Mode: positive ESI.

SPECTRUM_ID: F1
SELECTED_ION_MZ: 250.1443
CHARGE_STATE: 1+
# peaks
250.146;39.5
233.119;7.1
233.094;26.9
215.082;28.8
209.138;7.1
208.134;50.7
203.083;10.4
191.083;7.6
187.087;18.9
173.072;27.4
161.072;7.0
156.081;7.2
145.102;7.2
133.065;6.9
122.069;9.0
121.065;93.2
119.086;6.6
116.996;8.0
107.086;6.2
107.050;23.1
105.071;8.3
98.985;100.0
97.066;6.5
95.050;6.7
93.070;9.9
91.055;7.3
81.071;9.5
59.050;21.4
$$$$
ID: The ion is C14H20NO3+. Retention time: 10.4 min.

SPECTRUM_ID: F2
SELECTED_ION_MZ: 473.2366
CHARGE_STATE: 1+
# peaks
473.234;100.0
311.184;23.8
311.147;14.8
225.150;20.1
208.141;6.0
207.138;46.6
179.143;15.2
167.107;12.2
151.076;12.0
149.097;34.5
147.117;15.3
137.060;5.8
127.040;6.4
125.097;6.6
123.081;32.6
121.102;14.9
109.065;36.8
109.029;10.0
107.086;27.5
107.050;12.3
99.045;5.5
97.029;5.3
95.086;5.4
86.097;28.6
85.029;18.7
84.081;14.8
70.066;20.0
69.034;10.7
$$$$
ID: Mass differences fit C6H10O5 to 311.184. Small ions: 149.097 C10H13O+, 127.040 C6H7O3+, 125.097 C8H13O+, 123.081 C8H11O+, 121.102 C9H13+, 109.065 C7H9O+, 109.029 C6H5O2+, 107.086 C8H11+, 107.050 C7H7O+, 99.045 C5H7O2+, 97.029 C5H5O2+, 95.086 C7H11+, 86.097 C5H12N+, 85.029 C4H5O2+, 84.081 C5H10N+, 70.066 C4H8N+, 69.034 C4H5O+. No confident formula. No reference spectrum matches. Retention time: 10.4 min.

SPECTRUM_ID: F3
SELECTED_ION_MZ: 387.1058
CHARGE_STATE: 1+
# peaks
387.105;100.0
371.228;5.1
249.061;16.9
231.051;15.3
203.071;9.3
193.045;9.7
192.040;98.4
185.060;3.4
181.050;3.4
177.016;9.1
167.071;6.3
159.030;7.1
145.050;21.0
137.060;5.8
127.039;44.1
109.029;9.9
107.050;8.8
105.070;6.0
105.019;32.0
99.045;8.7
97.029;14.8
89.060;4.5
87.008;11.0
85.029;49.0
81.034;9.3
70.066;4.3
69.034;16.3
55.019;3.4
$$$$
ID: Best ion formula, uncertain: C18H20NaO8+. Retention time: 10.4 min.
Fragment ions: m/z 69.034 C4H5O+ | m/z 81.034 C5H5O+ | m/z 85.029 C4H5O2+ | m/z 87.008 C3H3O3+ | m/z 89.060 C4H9O2+ | m/z 97.029 C5H5O2+ | m/z 99.045 C5H7O2+ | m/z 105.019 C3H5O4+ | m/z 105.070 C8H9+ | m/z 107.050 C7H7O+ | m/z 109.029 C6H5O2+ | m/z 127.039 C6H7O3+ | m/z 137.060 C8H9O2+ | m/z 145.050 C6H9O4+ | m/z 159.030 C6H7O5+ | m/z 167.071 C9H11O3+ | m/z 177.016 C7H6NaO4+ | m/z 192.040 C8H9NaO4+• | m/z 203.071 C12H11O3+ | m/z 231.051 C9H11O7+ | m/z 249.061 C9H13O8+ | m/z 387.105 precursor

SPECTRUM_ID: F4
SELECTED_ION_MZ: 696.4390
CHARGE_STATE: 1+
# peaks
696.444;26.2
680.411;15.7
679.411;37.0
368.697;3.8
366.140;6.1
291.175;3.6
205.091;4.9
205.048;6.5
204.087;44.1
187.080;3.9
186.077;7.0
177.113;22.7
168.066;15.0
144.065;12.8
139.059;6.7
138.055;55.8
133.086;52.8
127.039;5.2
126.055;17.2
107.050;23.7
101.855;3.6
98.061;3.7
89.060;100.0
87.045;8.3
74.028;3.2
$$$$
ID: Best ion formula, uncertain: C30H66NO16+. Retention time: 10.4 min.
Fragment ions: m/z 87.045 C4H7O2+ | m/z 89.060 C4H9O2+ | m/z 107.050 C7H7O+ | m/z 127.039 C6H7O3+ | m/z 133.086 C6H13O3+ | m/z 168.066 C8H10NO3+ | m/z 177.113 C8H17O4+ | m/z 186.077 C8H12NO4+ | m/z 204.087 C8H14NO5+ | m/z 680.411 C29H62NO16+ (loss of CH4) | m/z 696.444 precursor

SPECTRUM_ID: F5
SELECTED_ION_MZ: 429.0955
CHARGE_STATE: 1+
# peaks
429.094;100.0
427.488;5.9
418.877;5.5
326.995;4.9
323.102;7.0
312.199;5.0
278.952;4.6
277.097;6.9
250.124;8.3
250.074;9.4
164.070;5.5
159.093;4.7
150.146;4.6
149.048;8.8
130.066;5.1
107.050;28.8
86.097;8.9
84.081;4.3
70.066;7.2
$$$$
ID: Small ions: 130.066 C9H8N+, 107.050 C7H7O+, 86.097 C5H12N+, 84.081 C5H10N+. No confident formula. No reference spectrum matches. Retention time: 10.4 min.

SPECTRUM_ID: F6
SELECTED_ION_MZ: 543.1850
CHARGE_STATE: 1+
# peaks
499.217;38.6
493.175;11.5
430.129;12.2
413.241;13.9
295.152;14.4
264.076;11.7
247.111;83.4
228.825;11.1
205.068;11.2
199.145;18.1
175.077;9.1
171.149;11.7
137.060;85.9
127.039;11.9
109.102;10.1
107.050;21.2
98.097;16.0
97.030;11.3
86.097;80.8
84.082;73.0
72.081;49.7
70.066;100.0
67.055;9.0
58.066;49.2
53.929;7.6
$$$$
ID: Small ions: 127.039 C6H7O3+, 109.102 C8H13+, 107.050 C7H7O+, 98.097 C6H12N+, 86.097 C5H12N+, 84.082 C5H10N+, 72.081 C4H10N+, 70.066 C4H8N+, 67.055 C5H7+, 58.066 C3H8N+. No confident formula. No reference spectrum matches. Retention time: 10.4 min.

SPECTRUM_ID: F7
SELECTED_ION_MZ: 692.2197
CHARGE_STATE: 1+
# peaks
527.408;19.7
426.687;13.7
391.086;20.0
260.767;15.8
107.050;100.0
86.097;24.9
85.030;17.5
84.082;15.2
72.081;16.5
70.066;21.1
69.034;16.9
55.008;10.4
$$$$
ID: Small ions: 107.050 C7H7O+, 86.097 C5H12N+, 84.082 C5H10N+, 72.081 C4H10N+, 70.066 C4H8N+, 69.034 C4H5O+. No confident formula. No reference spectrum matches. Retention time: 10.4 min.

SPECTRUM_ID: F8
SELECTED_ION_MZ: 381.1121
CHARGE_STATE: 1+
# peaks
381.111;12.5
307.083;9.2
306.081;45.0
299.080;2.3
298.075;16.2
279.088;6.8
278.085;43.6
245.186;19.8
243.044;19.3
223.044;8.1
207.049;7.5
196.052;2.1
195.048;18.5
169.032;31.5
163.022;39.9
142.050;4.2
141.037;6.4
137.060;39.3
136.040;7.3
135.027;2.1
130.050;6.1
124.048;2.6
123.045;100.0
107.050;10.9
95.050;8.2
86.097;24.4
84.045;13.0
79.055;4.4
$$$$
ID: Best ion formula, uncertain: C17H21N2O6S+. Retention time: 10.4 min.
Fragment ions: m/z 79.055 C6H7+ | m/z 84.045 C4H6NO+ | m/z 86.097 C5H12N+ | m/z 95.050 C6H7O+ | m/z 107.050 C7H7O+ | m/z 123.045 C7H7O2+ | m/z 130.050 C5H8NO3+ | m/z 136.040 C7H6NO2+ | m/z 137.060 C8H9O2+ | m/z 141.037 C7H9OS+ | m/z 142.050 C6H8NO3+ | m/z 163.022 C9H7OS+ | m/z 169.032 C8H9O2S+ | m/z 195.048 C10H11O2S+ | m/z 207.049 C11H11O2S+ | m/z 223.044 C11H11O3S+ | m/z 243.044 C9H11N2O4S+ | m/z 278.085 C14H16NO3S+ | m/z 298.075 C13H16NO5S+ (loss of C4H5NO) | m/z 306.081 C15H16NO4S+ (loss of C2H5NO2) | m/z 381.111 precursor

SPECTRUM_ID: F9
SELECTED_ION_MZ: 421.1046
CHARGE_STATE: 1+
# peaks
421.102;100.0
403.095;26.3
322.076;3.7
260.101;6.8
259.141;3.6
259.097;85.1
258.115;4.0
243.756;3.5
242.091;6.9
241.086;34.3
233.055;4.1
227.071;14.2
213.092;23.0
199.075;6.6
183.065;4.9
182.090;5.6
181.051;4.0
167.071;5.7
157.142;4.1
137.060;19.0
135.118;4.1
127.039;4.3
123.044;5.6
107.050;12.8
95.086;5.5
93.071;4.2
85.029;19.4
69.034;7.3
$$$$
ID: Mass differences fit H2O to 403.095. Small ions: 127.039 C6H7O3+, 123.044 C7H7O2+, 107.050 C7H7O+, 95.086 C7H11+, 85.029 C4H5O2+, 69.034 C4H5O+. Ranked ion formulas (unconfirmed): C14H23N4O7P2+, score 0.18. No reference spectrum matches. Retention time: 10.4 min.

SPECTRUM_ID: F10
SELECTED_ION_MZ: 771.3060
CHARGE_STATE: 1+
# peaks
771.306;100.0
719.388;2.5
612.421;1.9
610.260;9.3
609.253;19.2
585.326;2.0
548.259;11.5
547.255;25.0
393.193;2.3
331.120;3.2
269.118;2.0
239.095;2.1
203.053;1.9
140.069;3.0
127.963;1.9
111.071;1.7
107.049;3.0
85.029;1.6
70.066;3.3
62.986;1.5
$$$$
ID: Small ions: 107.049 C7H7O+, 85.029 C4H5O2+, 70.066 C4H8N+. No confident formula. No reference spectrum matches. Retention time: 10.4 min.

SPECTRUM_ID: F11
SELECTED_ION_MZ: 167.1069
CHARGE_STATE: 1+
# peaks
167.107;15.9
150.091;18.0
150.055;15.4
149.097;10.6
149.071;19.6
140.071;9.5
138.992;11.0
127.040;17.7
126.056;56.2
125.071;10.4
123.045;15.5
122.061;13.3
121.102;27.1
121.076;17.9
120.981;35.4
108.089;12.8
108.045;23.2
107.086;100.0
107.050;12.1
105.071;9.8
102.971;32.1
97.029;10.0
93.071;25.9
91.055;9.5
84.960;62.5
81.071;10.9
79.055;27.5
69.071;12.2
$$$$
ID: C10H15O2+; most likely C10H14O2 as [M+H]+. No structure assigned. Retention time: 10.4 min.

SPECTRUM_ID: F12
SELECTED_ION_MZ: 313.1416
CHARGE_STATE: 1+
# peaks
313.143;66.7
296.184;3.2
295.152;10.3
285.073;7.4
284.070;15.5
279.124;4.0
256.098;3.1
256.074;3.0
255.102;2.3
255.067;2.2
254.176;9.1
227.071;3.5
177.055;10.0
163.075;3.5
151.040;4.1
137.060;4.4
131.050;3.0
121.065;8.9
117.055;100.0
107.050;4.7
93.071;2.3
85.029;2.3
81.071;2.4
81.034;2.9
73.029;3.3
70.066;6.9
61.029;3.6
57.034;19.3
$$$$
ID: Best ion formula, uncertain: C17H22NaO4+. A better scan would help confirm this. Retention time: 10.5 min.
Fragment ions: m/z 57.034 C3H5O+ | m/z 107.050 C7H7O+ | m/z 117.055 C5H9O3+ | m/z 121.065 C8H9O+ | m/z 137.060 C8H9O2+ | m/z 151.040 C8H7O3+ | m/z 177.055 C10H9O3+ | m/z 313.143 precursor

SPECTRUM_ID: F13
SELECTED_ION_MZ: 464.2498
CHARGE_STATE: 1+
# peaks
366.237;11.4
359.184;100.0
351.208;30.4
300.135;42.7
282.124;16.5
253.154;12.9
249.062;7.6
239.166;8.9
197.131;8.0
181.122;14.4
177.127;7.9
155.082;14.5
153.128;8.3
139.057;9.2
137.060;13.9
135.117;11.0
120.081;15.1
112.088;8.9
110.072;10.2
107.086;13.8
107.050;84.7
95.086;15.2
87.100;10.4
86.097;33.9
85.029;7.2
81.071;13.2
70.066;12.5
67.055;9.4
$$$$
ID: Small ions: 155.082 C7H11N2O2+, 153.128 C10H17O+, 135.117 C10H15+, 120.081 C8H10N+, 110.072 C5H8N3+, 107.086 C8H11+, 107.050 C7H7O+, 95.086 C7H11+, 86.097 C5H12N+, 85.029 C4H5O2+, 81.071 C6H9+, 70.066 C4H8N+. No confident formula. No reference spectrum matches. Retention time: 10.5 min.

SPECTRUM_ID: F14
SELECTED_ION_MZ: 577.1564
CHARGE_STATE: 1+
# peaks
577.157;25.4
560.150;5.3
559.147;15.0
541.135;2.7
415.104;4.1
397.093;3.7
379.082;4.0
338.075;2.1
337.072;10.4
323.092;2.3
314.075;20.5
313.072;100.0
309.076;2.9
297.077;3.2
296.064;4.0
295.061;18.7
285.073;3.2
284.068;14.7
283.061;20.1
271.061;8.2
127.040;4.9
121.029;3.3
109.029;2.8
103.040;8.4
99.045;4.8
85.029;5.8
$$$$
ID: Tentatively Vitexin 6''-(3-hydroxy-3-methylglutarate), CC(O)(CC(=O)O)CC(=O)OCC1OC(c2c(O)cc(O)c3c(=O)cc(-c4ccc(O)cc4)oc23)C(O)C(O)C1O or a related isomer (C27H28O14, [M+H]+). Likely class: Flavonoids. Retention time: 10.5 min.
Fragment ions: m/z 85.029 C4H5O2+ | m/z 99.045 C5H7O2+ | m/z 103.040 C4H7O3+ | m/z 127.040 C6H7O3+ | m/z 271.061 C15H11O5+ | m/z 283.061 C16H11O5+ | m/z 295.061 C17H11O5+ | m/z 313.072 C17H13O6+ | m/z 337.072 C19H13O6+ | m/z 415.104 C21H19O9+ | m/z 559.147 C27H27O13+ (loss of H2O) | m/z 577.157 precursor
Chance of each structure for C27H28O14 [M+H]+: 34% Vitexin 6''-(3-hydroxy-3-methylglutarate), CC(O)(CC(=O)O)CC(=O)OCC1OC(c2c(O)cc(O)c3c(=O)cc(-c4ccc(O)cc4)oc23)C(O)C(O)C1O | 66% other

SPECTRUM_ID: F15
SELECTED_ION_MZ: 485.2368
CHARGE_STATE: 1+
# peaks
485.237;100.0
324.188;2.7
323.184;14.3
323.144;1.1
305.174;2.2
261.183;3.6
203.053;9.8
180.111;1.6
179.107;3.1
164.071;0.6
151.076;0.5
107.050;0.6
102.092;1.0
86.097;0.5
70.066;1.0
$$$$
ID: C22H38NaO10+; most likely C22H38O10 as [M+Na]+. No structure assigned. Retention time: 10.5 min.
Fragment ions: m/z 179.107 C11H15O2+ | m/z 203.053 C6H12NaO6+ | m/z 261.183 C15H26NaO2+ | m/z 305.174 C16H26NaO4+ | m/z 485.237 precursor

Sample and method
Source: Cyrtopodium glutiniferum
Acquired on: Q Exactive Plus
Preparation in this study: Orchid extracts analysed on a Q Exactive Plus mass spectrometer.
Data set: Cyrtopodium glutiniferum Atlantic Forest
